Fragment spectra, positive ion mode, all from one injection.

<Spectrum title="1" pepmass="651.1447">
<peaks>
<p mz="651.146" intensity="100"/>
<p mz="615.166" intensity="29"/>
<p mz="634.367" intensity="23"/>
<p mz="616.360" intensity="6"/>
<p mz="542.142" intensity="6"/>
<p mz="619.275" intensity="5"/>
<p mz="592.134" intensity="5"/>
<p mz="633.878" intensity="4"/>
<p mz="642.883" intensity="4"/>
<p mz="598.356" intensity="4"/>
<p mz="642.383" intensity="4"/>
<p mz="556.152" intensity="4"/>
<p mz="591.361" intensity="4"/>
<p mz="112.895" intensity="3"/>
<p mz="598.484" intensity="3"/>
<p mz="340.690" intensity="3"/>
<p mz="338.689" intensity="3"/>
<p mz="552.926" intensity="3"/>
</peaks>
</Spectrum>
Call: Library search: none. Formula: undetermined. Precursor loses HCl to 615.166. Retention 21 s.

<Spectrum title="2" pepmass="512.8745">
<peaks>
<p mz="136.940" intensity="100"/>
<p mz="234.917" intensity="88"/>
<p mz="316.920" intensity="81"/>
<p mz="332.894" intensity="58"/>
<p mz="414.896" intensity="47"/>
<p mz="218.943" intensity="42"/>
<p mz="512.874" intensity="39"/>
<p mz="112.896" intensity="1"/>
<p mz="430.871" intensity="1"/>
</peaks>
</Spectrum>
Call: Reads as inorganic or metal-containing ion. Retention 22 s.

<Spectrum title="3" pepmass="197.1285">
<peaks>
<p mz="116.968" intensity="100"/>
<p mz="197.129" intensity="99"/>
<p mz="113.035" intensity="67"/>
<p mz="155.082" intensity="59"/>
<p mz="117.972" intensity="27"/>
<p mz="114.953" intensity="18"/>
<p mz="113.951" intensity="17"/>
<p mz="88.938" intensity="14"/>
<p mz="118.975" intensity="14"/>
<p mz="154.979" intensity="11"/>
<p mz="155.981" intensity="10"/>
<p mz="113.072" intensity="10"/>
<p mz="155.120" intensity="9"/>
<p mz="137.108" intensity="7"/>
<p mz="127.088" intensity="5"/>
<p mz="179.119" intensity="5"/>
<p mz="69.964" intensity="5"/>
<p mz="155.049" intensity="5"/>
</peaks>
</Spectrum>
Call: Ion formula probably C10H17N2O2+. This ion alone may not settle the call. Retention 8 s.

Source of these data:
Source: Homo sapiens
Study design: Lipidomics of subcutaneous white adipose tissue biopsies from patients carrying different hormone-sensitive lipase (HSL) variants. The design compares wild type, heterozygous and knockout HSL carriers.
Run details: method: QTOF positive mode; material: white subcutaneous adipose tissue
Study: Metabolomics Workbench ST000662 - GNPS - Lipidomics of hormone-sensitive lipase variants
MassIVE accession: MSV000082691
